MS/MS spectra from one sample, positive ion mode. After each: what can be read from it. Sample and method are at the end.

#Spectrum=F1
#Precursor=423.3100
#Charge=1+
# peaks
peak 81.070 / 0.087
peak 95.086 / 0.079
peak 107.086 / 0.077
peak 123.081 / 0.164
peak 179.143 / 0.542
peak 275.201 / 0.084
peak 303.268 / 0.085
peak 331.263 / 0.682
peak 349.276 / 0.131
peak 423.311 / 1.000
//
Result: Ion C25H43O5+, likely [M+H]+ of C25H42O5; structure open. tR 313 s.
Peaks:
- 423.311: precursor
- 331.263: C22H35O2+ (loss of C3H8O3)
- 303.268: C21H35O+
- 275.201: C18H27O2+
- 179.143: C12H19O+
- 123.081: C8H11O+
- 107.086: C8H11+
- 95.086: C7H11+
- 81.070: C6H9+
Possible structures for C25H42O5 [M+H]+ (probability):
- CCCCCc1oc(C=CCCCCCCCCC(=O)OCC(O)CO)c(C)c1C (in silico): 16%
- other: 84%

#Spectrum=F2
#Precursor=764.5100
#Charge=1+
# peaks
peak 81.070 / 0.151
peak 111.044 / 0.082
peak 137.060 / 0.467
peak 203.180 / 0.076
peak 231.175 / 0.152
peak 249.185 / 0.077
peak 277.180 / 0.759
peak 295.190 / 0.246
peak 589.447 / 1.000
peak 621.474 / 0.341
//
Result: Fragments with one fitting formula: 111.044 C6H7O2+, 81.070 C6H9+. tR 444 s.

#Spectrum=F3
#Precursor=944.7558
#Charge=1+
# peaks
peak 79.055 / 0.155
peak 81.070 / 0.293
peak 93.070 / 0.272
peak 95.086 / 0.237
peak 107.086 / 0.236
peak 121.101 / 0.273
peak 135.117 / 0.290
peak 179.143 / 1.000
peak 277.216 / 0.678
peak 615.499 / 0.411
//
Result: Fragments with one fitting formula: 135.117 C10H15+, 121.101 C9H13+, 107.086 C8H11+, 95.086 C7H11+, 93.070 C7H9+, 81.070 C6H9+, 79.055 C6H7+. tR 350 s.

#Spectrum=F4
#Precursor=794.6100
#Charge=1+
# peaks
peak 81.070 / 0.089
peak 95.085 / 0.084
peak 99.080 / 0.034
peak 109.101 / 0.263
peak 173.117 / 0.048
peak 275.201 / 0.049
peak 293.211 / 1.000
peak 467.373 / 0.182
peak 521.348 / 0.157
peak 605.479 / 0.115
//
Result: Fragments with one fitting formula: 109.101 C8H13+, 95.085 C7H11+, 81.070 C6H9+. tR 403 s.

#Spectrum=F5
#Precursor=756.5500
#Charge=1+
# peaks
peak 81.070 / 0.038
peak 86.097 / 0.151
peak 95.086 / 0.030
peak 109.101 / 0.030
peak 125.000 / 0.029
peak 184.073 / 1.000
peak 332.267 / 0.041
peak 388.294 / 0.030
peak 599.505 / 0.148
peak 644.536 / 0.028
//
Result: Ion C42H79NO8P+, likely [M+H]+ of C42H78NO8P; structure open. Likely class: Glycerophospholipids. tR 456 s.
Peaks:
- 599.505: C39H67O4+
- 184.073: C5H15NO4P+
- 86.097: C5H12N+

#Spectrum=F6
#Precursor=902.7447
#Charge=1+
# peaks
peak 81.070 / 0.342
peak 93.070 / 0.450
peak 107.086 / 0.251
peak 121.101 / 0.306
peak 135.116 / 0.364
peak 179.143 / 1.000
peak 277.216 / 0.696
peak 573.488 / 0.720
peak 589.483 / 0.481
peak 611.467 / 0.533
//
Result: Ion formula probably C55H100NO8+. tR 411 s.
Peaks:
- 589.483: C37H65O5+
- 573.488: C37H65O4+
- 277.216: C18H29O2+
- 179.143: C12H19O+
- 135.116: C10H15+
- 121.101: C9H13+
- 107.086: C8H11+
- 93.070: C7H9+
- 81.070: C6H9+

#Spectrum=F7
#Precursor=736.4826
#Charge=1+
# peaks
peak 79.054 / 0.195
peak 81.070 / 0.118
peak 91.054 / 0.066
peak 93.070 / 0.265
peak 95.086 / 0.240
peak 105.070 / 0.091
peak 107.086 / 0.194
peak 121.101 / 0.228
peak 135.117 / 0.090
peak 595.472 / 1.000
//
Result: Fragments with one fitting formula: 135.117 C10H15+, 121.101 C9H13+, 107.086 C8H11+, 105.070 C8H9+, 95.086 C7H11+, 93.070 C7H9+, 91.054 C7H7+, 81.070 C6H9+, 79.054 C6H7+. tR 373 s.

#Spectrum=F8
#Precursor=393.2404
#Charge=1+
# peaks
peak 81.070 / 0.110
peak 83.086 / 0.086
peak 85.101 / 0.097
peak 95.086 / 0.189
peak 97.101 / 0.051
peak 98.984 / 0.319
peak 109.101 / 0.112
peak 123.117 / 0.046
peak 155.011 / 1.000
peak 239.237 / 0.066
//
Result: The ion is C19H38O6P+. tR 315 s.
Peaks:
- 239.237: C16H31O+
- 155.011: C3H8O5P+
- 123.117: C9H15+
- 109.101: C8H13+
- 98.984: H4O4P+
- 97.101: C7H13+
- 95.086: C7H11+
- 85.101: C6H13+
- 83.086: C6H11+
- 81.070: C6H9+

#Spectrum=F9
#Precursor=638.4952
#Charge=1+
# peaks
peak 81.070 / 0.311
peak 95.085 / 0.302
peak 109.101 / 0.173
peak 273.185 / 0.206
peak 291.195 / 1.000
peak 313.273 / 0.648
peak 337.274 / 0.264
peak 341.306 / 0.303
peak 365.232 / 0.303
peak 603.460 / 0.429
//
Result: Losses from the precursor: H2O + NH3 to 603.460. Fragments with one fitting formula: 109.101 C8H13+, 95.085 C7H11+, 81.070 C6H9+. tR 371 s.

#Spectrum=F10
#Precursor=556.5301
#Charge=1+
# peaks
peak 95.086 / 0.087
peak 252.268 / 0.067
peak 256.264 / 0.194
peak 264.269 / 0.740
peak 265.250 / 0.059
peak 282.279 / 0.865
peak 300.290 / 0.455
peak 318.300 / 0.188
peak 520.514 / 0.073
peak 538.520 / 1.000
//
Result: Likely the lipid Cer 34:0;O3 (C34H69NO4, [M+H]+). tR 436 s.
Peaks:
- 538.520: C34H68NO3+ (loss of H2O)
- 318.300: C18H40NO3+
- 300.290: C18H38NO2+
- 282.279: C18H36NO+
- 264.269: C18H34N+
- 256.264: C16H34NO+
- 252.268: C17H34N+
- 95.086: C7H11+

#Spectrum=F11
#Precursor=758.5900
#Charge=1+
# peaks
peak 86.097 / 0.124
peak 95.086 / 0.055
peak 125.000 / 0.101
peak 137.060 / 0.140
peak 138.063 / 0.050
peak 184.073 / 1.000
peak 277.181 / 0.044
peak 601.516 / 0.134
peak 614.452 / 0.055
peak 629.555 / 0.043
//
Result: Fragments with one fitting formula: 95.086 C7H11+, 86.097 C5H12N+. tR 402 s.

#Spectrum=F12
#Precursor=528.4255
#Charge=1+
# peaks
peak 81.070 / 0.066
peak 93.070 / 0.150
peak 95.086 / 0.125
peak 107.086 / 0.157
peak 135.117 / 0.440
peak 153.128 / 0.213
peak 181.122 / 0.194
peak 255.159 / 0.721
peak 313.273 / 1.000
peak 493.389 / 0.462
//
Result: Ion formula probably C30H58NO6+. tR 358 s.
Peaks:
- 493.389: C30H53O5+ (loss of H2O + NH3)
- 313.273: C19H37O3+
- 255.159: C14H23O4+
- 181.122: C11H17O2+
- 153.128: C10H17O+
- 135.117: C10H15+
- 107.086: C8H11+
- 95.086: C7H11+
- 93.070: C7H9+
- 81.070: C6H9+

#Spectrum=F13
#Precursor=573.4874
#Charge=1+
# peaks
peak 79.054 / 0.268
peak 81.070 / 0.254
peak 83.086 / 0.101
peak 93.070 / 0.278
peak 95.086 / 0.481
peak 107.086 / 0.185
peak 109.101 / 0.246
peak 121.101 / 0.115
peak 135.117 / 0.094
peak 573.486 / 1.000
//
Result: Ranked ion formulas (unconfirmed): C37H65O4+ 0.69. If C37H65O4+: main product ions: 135.117 C10H15+, 121.101 C9H13+, 109.101 C8H13+, 107.086 C8H11+, 95.086 C7H11+, 93.070 C7H9+, 83.086 C6H11+, 81.070 C6H9+, 79.054 C6H7+. tR 387 s.

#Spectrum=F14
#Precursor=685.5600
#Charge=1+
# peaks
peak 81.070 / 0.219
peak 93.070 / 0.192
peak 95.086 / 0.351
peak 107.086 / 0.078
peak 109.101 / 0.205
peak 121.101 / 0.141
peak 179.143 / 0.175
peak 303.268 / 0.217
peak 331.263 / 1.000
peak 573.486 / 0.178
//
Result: Ranked ion formulas (unconfirmed): C40H77O8+ 0.40. Fragments with one fitting formula: 121.101 C9H13+, 109.101 C8H13+, 107.086 C8H11+, 95.086 C7H11+, 93.070 C7H9+, 81.070 C6H9+. tR 393 s.

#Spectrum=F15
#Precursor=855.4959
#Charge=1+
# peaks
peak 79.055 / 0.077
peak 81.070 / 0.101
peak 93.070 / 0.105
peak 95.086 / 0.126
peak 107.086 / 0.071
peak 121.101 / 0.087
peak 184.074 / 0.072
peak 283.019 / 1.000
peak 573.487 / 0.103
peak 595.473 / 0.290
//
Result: Likely the lipid PI 34:3 (C43H77O13P, [M+Na]+). This ion alone may not settle the call. tR 319 s.
Peaks:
- 595.473: C39H63O4+
- 283.019: C6H13NaO9P+
- 121.101: C9H13+
- 107.086: C8H11+
- 95.086: C7H11+
- 93.070: C7H9+
- 81.070: C6H9+
- 79.055: C6H7+

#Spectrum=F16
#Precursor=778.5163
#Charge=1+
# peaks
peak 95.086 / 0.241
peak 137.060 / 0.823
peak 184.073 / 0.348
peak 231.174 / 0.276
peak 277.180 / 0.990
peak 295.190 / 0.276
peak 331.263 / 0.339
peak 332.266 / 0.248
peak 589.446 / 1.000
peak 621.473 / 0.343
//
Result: Fragments with one fitting formula: 95.086 C7H11+. tR 445 s.

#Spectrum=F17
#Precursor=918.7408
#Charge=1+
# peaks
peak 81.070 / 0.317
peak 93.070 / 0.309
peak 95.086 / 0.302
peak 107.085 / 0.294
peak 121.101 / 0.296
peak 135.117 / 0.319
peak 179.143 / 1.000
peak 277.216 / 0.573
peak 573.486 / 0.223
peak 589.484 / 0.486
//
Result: Fragments with one fitting formula: 135.117 C10H15+, 121.101 C9H13+, 107.085 C8H11+, 95.086 C7H11+, 93.070 C7H9+, 81.070 C6H9+. tR 352 s.

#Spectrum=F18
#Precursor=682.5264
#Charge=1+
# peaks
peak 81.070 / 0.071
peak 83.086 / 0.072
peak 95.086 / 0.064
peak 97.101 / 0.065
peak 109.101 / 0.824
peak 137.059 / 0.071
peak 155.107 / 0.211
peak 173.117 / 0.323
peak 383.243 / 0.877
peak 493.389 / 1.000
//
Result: Ion formula probably C39H72NO8+. tR 373 s.
Peaks:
- 493.389: C30H53O5+
- 383.243: C21H35O6+
- 173.117: C9H17O3+
- 155.107: C9H15O2+
- 137.059: C8H9O2+
- 109.101: C8H13+
- 97.101: C7H13+
- 95.086: C7H11+
- 83.086: C6H11+
- 81.070: C6H9+

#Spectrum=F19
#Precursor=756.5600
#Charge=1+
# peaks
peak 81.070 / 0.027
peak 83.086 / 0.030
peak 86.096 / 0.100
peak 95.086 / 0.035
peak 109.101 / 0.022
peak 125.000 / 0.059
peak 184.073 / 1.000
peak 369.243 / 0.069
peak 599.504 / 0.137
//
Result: Ranked ion formulas (unconfirmed): C40H79NNaO10+ 0.63. If right, neutral C40H79NO10, [M+Na]+. If C40H79NNaO10+: assigned ions: 599.504 C39H67O4+, 369.243 C24H33O3+, 86.096 C5H12N+. tR 389 s.

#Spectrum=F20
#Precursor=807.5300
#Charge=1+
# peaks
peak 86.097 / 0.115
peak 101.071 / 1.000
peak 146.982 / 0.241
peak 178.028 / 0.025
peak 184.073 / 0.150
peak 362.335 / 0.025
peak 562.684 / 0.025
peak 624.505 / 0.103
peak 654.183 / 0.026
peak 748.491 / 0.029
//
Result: Fragments with one fitting formula: 101.071 C4H9N2O+, 86.097 C5H12N+. tR 462 s.

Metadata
Sample origin: Cucumis melo
MS platform: Q Exactive
Material: root, middle section
Time: 5 days
Treatment: Pseudomonas 1606 plus Bacillus 3610
Data set: bacterized roots
Tags: Bacterized melon roots
